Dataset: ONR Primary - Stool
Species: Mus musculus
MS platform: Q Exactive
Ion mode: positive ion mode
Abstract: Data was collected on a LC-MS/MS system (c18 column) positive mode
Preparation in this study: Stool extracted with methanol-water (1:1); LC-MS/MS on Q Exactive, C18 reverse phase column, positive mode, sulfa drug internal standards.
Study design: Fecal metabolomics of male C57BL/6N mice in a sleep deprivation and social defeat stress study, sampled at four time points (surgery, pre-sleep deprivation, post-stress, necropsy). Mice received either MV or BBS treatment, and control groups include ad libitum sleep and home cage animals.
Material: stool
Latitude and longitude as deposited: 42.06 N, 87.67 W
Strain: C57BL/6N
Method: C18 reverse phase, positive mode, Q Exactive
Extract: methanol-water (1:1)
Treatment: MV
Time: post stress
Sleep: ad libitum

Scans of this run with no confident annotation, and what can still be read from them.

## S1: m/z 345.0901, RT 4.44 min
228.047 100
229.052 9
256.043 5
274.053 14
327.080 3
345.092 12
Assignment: Likely formula C17H16N2O4S ([M+H]+, ion C17H17N2O4S+). A better scan would help confirm this.

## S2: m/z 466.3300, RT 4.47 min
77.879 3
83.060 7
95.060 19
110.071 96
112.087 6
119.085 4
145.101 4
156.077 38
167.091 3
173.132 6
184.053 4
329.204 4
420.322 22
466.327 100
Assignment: Fragments with one fitting formula: 173.132 C13H17+, 156.077 C6H10N3O2+, 112.087 C5H10N3+, 110.071 C5H8N3+, 95.060 C5H7N2+, 83.060 C4H7N2+. No confident formula. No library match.

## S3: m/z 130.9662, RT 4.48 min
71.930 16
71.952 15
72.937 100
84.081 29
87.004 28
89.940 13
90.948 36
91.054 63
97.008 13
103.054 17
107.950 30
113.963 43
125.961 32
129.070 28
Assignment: Reads as inorganic or metal-containing ion.

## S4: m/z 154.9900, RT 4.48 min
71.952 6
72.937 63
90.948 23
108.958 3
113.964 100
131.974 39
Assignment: Reads as inorganic or metal-containing ion.

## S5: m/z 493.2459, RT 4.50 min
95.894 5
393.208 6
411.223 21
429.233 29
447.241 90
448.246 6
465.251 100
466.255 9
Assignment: Precursor loses CO to 465.251, CH2O2 to 447.241. No confident formula. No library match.

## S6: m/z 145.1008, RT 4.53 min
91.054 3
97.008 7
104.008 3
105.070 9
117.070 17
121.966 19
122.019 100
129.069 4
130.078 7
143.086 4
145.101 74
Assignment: Precursor loses C2H4 to 117.070. Ion formula C11H13+; adduct and structure open. Much of the strong signal is not assigned to this ion.

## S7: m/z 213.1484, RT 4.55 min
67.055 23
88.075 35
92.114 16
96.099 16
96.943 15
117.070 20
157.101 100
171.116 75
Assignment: Ion formula C12H21O3+; adduct and structure open. A better scan would help confirm this.

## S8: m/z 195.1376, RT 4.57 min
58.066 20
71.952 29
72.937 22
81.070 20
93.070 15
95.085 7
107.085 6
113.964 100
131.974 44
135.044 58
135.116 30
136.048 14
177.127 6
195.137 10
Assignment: Precursor loses C2H4O2 to 135.116. Likely formula C12H18O2 ([M+H]+, ion C12H19O2+). Much of the strong signal is not assigned to this ion.
